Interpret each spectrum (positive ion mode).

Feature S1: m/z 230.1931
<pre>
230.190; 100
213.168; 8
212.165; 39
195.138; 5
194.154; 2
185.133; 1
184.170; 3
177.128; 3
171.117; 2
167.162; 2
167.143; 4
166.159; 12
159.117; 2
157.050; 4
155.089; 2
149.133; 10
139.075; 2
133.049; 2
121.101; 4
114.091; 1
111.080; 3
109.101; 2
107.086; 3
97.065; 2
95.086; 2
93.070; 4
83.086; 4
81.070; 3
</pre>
Small ions: 83.086 C6H11+. Formula: undetermined. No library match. Retention 6.6 min.

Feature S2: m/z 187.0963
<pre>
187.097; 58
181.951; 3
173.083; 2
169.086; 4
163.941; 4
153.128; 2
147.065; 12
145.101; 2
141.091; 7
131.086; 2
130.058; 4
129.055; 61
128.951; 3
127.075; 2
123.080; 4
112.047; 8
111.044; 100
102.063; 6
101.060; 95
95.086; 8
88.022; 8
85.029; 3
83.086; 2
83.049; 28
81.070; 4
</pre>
Small ions: 95.086 C7H11+. Formula: undetermined. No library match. Retention 6.7 min.

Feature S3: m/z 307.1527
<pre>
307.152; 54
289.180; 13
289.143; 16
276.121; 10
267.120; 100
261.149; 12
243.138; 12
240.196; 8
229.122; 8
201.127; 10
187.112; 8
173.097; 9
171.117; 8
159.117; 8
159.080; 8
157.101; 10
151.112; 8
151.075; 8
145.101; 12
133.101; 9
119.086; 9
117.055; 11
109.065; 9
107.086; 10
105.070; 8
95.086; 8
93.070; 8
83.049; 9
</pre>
Small ions: 171.117 C13H15+, 159.117 C12H15+, 157.101 C12H13+, 145.101 C11H13+, 133.101 C10H13+, 119.086 C9H11+, 117.055 C5H9O3+, 107.086 C8H11+, 105.070 C8H9+, 95.086 C7H11+, 93.070 C7H9+. Formula: undetermined. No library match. Retention 6.7 min.

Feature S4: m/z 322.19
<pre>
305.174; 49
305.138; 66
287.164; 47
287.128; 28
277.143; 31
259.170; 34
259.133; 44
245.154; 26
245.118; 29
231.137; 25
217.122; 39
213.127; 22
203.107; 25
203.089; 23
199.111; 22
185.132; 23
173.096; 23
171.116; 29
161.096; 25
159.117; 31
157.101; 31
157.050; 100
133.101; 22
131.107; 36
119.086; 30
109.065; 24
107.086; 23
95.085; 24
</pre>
Small ions: 159.117 C12H15+, 119.086 C9H11+, 107.086 C8H11+. Formula: undetermined. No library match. Retention 6.7 min.

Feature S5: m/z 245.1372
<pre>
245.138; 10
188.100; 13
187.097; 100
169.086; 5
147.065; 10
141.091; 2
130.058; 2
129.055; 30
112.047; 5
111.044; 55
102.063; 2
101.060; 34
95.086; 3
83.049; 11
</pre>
Formula: undetermined. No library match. Retention 6.7 min.

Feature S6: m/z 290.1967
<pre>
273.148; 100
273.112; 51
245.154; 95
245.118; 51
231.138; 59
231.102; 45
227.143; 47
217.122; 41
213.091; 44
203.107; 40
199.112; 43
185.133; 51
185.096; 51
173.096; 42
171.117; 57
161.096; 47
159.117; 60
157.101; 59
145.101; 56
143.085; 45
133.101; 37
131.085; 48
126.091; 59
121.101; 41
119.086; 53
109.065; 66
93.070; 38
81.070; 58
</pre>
Small ions: 171.117 C13H15+, 159.117 C12H15+, 81.070 C6H9+. Formula: undetermined. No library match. Retention 6.7 min.

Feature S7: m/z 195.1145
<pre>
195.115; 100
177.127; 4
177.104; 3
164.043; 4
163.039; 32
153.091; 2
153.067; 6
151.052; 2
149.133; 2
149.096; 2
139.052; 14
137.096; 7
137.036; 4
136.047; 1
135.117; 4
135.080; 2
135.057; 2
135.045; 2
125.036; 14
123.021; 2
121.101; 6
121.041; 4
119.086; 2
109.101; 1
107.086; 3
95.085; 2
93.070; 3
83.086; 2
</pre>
Small ions: 121.101 C9H13+, 119.086 C9H11+, 107.086 C8H11+, 93.070 C7H9+, 83.086 C6H11+. Formula: undetermined. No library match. Retention 6.7 min.

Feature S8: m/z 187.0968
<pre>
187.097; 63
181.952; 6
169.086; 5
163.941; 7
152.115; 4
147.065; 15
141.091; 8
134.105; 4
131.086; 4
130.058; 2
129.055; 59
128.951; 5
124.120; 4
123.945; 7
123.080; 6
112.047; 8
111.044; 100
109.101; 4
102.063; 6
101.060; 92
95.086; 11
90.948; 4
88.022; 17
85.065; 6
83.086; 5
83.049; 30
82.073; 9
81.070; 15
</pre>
Small ions: 95.086 C7H11+, 81.070 C6H9+. Formula: undetermined. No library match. Retention 6.8 min.

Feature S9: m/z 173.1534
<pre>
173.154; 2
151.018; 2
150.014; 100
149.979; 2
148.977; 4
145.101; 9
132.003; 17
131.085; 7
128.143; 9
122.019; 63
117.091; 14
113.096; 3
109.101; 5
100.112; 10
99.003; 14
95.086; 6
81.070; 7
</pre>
Small ions: 128.143 C8H18N+, 100.112 C6H14N+. Formula: undetermined. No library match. Retention 6.8 min.

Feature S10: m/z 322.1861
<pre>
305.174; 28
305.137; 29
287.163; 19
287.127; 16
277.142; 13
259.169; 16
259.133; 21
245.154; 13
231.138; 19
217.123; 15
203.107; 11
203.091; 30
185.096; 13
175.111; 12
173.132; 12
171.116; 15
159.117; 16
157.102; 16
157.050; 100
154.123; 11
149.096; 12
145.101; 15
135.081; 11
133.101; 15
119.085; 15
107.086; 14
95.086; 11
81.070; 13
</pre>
Small ions: 159.117 C12H15+, 157.102 C12H13+, 145.101 C11H13+, 107.086 C8H11+, 95.086 C7H11+, 81.070 C6H9+. Formula: undetermined. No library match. Retention 6.8 min.

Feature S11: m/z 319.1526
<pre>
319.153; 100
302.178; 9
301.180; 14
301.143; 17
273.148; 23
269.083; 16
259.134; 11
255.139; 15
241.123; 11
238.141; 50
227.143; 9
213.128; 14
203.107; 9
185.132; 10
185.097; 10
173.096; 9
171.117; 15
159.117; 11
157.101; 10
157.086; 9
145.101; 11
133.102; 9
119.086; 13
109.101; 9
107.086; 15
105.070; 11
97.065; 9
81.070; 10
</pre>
Small ions: 157.101 C12H13+, 145.101 C11H13+, 133.102 C10H13+, 119.086 C9H11+, 109.101 C8H13+, 107.086 C8H11+, 105.070 C8H9+, 81.070 C6H9+. Formula: undetermined. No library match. Retention 6.8 min.

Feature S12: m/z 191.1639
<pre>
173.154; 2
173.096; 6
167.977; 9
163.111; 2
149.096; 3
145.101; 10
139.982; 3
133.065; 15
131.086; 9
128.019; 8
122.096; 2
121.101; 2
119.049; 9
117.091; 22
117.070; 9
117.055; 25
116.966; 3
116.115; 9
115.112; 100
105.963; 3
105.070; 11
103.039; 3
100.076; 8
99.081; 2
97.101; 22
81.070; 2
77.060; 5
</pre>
Formula: undetermined. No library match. Retention 6.8 min.

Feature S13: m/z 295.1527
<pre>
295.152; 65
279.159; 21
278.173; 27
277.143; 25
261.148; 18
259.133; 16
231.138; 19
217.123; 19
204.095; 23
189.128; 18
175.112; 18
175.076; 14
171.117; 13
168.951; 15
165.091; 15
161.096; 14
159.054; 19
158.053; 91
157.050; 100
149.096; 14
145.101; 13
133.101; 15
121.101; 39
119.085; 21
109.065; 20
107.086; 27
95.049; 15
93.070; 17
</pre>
Small ions: 145.101 C11H13+, 133.101 C10H13+, 121.101 C9H13+, 107.086 C8H11+, 93.070 C7H9+. Formula: undetermined. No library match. Retention 6.8 min.

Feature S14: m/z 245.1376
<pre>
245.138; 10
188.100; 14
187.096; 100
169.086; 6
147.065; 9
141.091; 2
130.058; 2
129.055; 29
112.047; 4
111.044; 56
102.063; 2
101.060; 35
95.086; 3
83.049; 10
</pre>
Formula: undetermined. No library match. Retention 6.8 min.

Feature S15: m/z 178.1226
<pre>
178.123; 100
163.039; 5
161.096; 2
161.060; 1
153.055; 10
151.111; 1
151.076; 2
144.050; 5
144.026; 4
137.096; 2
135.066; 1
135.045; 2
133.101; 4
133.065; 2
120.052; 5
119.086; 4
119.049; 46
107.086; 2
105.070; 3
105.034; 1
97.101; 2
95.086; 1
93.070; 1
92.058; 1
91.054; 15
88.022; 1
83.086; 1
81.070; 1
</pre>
Small ions: 119.086 C9H11+, 91.054 C7H7+. Formula: undetermined. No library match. Retention 6.9 min.

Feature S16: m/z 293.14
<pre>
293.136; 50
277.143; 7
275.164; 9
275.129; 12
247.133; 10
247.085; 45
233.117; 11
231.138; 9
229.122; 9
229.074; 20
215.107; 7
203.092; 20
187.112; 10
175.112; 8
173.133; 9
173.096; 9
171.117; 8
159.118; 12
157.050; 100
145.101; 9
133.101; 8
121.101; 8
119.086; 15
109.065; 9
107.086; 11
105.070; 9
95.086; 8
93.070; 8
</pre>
Small ions: 173.133 C13H17+, 159.118 C12H15+, 145.101 C11H13+, 133.101 C10H13+, 119.086 C9H11+, 107.086 C8H11+, 105.070 C8H9+, 95.086 C7H11+, 93.070 C7H9+. Formula: undetermined. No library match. Retention 6.9 min.

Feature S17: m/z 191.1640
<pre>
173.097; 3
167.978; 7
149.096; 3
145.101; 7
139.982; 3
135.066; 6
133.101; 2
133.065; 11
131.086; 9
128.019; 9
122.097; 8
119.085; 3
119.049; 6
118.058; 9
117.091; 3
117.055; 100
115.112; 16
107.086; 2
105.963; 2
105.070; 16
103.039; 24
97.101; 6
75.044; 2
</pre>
Formula: undetermined. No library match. Retention 6.9 min.

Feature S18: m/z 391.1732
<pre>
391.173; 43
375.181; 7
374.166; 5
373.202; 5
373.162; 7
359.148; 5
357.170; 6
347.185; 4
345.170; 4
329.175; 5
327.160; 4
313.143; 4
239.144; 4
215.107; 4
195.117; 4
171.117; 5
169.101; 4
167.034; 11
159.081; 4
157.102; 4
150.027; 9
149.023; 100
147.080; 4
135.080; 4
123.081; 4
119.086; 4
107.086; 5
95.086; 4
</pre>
Formula: undetermined. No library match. Retention 6.9 min.

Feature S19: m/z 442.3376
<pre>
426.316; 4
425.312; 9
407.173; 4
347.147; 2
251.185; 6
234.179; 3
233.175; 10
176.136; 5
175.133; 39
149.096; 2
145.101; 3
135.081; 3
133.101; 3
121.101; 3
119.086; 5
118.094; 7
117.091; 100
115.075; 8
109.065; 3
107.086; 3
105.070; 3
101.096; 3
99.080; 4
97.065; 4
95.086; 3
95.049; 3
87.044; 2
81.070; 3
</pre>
Formula: undetermined. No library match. Retention 6.9 min.

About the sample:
Source given for the study: environmental samples
MS platform: Q Exactive
Preparation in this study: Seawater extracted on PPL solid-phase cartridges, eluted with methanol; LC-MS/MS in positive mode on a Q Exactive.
Material: seawater dissolved organic matter
Extract: PPL solid-phase extraction
Method: positive mode
Project: Marine DOM Hawaii K-Bay Survey
